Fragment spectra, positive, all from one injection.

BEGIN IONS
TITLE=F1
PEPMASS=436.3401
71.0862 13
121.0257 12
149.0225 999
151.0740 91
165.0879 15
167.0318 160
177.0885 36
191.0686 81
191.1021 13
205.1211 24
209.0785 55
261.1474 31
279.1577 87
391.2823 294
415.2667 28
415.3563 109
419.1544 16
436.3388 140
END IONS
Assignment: Best ion formula, uncertain: C26H46NO4+. May be an in-source fragment. (p = 0.69). tR 5.3 min.
Peak formulas, by exact mass: 436.3388 C26H46NO4+ (precursor) | 391.2823 C24H39O4+ (C2H7N lost) | 279.1577 C16H23O4+ | 151.0740 C9H11O2+ | 149.0225 C8H5O3+

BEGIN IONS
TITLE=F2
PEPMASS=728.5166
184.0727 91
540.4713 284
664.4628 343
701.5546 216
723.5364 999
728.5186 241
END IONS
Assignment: Best ion formula, uncertain: C40H75NO8P+. This scan alone may not settle the call. Some main peaks are unassigned, so the spectrum may be mixed. tR 5.3 min.

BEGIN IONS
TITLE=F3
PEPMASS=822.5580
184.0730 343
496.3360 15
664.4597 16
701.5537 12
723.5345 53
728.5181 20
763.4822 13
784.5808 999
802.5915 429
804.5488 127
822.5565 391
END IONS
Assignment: Best ion formula, uncertain: C44H82NNaO9P+. This ion alone may not settle the call. Some main peaks are unassigned, so the spectrum may be mixed. tR 5.4 min.

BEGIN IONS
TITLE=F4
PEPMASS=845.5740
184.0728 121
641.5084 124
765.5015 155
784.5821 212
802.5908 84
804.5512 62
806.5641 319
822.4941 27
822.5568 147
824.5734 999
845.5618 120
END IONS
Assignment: Best ion formula, uncertain: C48H82N2O8P+. Some main peaks are unassigned, so the spectrum may be mixed. tR 5.4 min.

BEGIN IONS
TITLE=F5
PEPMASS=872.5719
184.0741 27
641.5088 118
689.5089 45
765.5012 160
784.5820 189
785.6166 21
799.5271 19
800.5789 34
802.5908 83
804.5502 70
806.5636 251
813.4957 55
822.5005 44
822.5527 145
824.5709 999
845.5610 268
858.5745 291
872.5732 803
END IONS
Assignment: Best ion formula, uncertain: C48H84NNaO9P+. tR 5.4 min.

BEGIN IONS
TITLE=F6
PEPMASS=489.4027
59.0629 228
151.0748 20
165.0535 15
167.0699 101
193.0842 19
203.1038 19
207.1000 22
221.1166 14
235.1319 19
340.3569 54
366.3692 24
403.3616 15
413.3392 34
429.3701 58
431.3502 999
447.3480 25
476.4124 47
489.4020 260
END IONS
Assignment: Ranked ion formulas (unconfirmed): C30H53N2O3+ 0.80. Top candidate: [M+H]+ of C30H52N2O3. Under C30H53N2O3+: peaks explained: 431.3502 C28H47O3+, 429.3701 C29H49O2+, 340.3569 C22H46NO+, 167.0699 C9H11O3+. tR 5.4 min.

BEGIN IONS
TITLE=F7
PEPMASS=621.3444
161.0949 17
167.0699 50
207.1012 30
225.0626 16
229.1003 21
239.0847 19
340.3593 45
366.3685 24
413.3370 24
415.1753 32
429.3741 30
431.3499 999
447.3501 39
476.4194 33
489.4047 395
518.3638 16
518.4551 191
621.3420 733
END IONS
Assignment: Reads as siloxane background ion. This scan alone may not settle the call. (p = 0.87). tR 5.4 min.

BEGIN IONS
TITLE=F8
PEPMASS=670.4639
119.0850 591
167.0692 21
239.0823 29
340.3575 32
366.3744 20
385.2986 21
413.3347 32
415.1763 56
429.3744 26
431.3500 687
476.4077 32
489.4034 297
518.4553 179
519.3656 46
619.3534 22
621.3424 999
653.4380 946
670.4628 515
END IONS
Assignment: Best ion formula, uncertain: C40H64NO7+. This scan alone may not settle the call. (p = 0.85). tR 5.4 min.
Peak formulas, by exact mass: 670.4628 C40H64NO7+ (precursor) | 653.4380 C40H61O7+ (NH3 lost) | 519.3656 C31H51O6+ | 518.4553 C33H60NO3+ | 431.3500 C28H47O3+ | 119.0850 C9H11+

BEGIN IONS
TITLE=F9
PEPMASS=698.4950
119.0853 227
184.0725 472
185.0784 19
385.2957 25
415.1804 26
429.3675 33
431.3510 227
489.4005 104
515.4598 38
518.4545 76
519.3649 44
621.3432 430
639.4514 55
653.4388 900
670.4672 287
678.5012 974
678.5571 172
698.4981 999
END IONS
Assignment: Precursor loses C2H4 to 670.4672, C2H7N to 653.4388. Small ions: 119.0853 C9H11+. tR 5.4 min.

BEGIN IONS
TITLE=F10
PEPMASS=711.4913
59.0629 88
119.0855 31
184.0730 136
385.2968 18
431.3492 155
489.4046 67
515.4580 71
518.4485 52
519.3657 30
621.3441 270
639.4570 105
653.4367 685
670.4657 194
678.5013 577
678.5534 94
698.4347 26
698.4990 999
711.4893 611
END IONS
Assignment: Best ion formula, uncertain: C42H67N2O7+. This ion alone may not settle the call. tR 5.4 min.

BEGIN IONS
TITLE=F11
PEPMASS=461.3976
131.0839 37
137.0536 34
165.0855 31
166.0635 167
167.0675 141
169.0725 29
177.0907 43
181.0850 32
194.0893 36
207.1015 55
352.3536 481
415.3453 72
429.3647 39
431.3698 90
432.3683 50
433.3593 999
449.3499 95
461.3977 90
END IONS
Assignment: Best ion formula, uncertain: C30H53O3+. This scan alone may not settle the call. Some main peaks are unassigned, so the spectrum may be mixed. tR 5.5 min.

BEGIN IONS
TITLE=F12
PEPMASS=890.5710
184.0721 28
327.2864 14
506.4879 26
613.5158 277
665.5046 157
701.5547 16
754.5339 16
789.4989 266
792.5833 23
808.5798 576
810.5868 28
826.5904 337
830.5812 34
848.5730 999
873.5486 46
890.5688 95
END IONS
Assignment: C46H85NO13P+; most likely C46H81O13P as [M+NH4]+. No structure assigned. This scan alone may not settle the call. (p = 0.79). tR 5.5 min.
Peak formulas, by exact mass: 890.5688 C46H85NO13P+ (precursor) | 873.5486 C46H82O13P+ (NH3 lost) | 848.5730 C45H85O12P+• | 665.5046 C43H70O3P+ | 613.5158 C40H69O4+

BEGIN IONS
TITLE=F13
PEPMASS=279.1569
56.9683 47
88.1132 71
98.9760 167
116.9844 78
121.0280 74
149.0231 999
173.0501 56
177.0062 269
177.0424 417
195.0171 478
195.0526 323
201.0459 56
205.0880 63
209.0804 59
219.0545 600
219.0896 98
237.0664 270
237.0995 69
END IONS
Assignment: C16H23O4+; most likely C16H22O4 as [M+H]+. No structure assigned. Some main peaks are unassigned, so the spectrum may be mixed. tR 5.6 min.

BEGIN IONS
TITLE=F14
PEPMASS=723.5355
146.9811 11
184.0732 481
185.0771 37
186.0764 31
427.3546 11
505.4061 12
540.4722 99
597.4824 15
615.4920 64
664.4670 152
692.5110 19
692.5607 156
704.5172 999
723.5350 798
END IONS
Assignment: Likely the lipid SM 34:2;O2 (C39H77N2O6P, [M+Na]+). (p = 0.88). tR 5.6 min.
Peak formulas, by exact mass: 723.5350 C39H77N2NaO6P+ (precursor) | 664.4670 C36H68NNaO6P+ (C3H9N lost) | 540.4722 C34H63NNaO2+

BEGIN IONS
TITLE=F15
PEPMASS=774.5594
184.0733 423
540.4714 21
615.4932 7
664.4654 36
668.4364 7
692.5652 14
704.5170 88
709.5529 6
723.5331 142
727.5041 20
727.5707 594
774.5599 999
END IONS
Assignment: Best ion formula, uncertain: C42H81NO9P+. This scan alone may not settle the call. tR 5.6 min.

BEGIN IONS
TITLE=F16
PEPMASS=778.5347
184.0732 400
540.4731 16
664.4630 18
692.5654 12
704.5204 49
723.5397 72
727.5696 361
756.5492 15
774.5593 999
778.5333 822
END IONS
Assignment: The ion is C44H77NO8P+. Some main peaks are unassigned, so the spectrum may be mixed. tR 5.6 min.

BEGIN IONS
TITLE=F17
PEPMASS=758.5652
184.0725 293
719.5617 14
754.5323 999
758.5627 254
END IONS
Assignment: The ion is C42H81NO8P+. Some main peaks are unassigned, so the spectrum may be mixed. tR 5.7 min.

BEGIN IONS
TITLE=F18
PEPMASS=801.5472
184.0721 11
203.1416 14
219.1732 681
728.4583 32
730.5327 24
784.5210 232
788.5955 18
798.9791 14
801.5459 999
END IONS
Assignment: [M+NH4]+ of C48H69N3O6; best candidate, uncertain: Irganox 3114, CC(C)(C)c1cc(Cn2c(=O)n(Cc3cc(C(C)(C)C)c(O)c(C(C)(C)C)c3)c(=O)n(Cc3cc(C(C)(C)C)c(O)c(C(C)(C)C)c3)c2=O)cc(C(C)(C)C)c1O. Likely class: Benzene and substituted derivatives. (p = 0.65). tR 5.8 min.
Peak formulas, by exact mass: 801.5459 C48H73N4O6+ (precursor) | 784.5210 C48H70N3O6+ (NH3 lost) | 728.4583 C44H62N3O6+ (C4H11N lost) | 219.1732 C15H23O+
Possible structures for C48H69N3O6 [M+NH4]+ (probability): Irganox 3114, CC(C)(C)c1cc(Cn2c(=O)n(Cc3cc(C(C)(C)C)c(O)c(C(C)(C)C)c3)c(=O)n(Cc3cc(C(C)(C)C)c(O)c(C(C)(C)C)c3)c2=O)cc(C(C)(C)C)c1O 65% | not listed 35%

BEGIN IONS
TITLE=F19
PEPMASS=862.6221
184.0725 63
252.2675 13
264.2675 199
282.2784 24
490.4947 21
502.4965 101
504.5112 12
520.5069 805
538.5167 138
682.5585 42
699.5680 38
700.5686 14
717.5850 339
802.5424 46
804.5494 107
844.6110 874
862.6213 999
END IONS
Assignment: A weak lead: Hex2Cer 34:1;O2, C46H87NO13, [M+H]+. (p = 0.66). tR 5.9 min.
Peak formulas, by exact mass: 862.6213 C46H88NO13+ (precursor) | 844.6110 C46H86NO12+ (H2O lost) | 717.5850 C41H81O9+ | 682.5585 C40H76NO7+ | 538.5167 C34H68NO3+ | 520.5069 C34H66NO2+ | 502.4965 C34H64NO+ | 264.2675 C18H34N+

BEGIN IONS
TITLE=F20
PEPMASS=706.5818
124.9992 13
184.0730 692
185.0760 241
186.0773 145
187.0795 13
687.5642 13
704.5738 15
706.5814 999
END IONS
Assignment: Ranked ion formulas (unconfirmed): C38H81N3O6P+ 0.19. tR 5.9 min.

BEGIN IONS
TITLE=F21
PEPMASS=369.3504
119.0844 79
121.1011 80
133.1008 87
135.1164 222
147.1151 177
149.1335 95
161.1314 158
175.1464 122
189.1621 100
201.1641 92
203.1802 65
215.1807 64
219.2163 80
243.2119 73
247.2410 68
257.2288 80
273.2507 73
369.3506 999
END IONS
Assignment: The ion is C27H45+. This scan alone may not settle the call. tR 6.0 min.

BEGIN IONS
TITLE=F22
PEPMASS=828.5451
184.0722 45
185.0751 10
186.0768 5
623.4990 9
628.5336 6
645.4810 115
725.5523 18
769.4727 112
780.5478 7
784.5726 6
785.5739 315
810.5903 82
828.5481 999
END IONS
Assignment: Best ion formula, uncertain: C46H80NNaO8P+. tR 6.1 min.

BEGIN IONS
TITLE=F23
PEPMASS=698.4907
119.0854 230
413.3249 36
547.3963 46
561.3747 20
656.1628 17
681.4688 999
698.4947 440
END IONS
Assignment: Best ion formula, uncertain: C42H68NO7+. (p = 0.58). tR 6.2 min.
Peak formulas, by exact mass: 698.4947 C42H68NO7+ (precursor) | 681.4688 C42H65O7+ (NH3 lost) | 547.3963 C33H55O6+ | 119.0854 C9H11+
Possible structures for C42H64O7 [M+NH4]+ (probability): CCCCCCCCCCCCCCCCCC(=O)OCC(O)C1OC(c2ccc(C)c(C)c2)OC2COC(c3ccc(C)c(C)c3)OC21 14% | not listed 86%

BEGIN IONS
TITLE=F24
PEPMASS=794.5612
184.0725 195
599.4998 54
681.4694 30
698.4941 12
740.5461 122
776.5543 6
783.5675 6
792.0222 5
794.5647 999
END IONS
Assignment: Best ion formula, uncertain: C45H81NO8P+. This scan alone may not settle the call. (p = 0.73). tR 6.2 min.
Peak formulas, by exact mass: 794.5647 C45H81NO8P+ (precursor) | 681.4694 C38H68NO7P+• | 599.4998 C39H67O4+ | 184.0725 C5H15NO4P+

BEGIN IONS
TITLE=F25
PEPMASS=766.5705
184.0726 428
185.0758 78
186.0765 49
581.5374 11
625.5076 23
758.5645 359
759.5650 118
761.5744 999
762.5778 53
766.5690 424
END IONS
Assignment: Best ion formula, uncertain: C44H81NO7P+. Some main peaks are unassigned, so the spectrum may be mixed. tR 6.4 min.

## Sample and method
Organism or sample type: Homo sapiens
Study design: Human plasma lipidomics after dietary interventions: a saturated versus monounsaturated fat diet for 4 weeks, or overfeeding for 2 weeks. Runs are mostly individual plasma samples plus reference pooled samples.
Run details: material: plasma
Title: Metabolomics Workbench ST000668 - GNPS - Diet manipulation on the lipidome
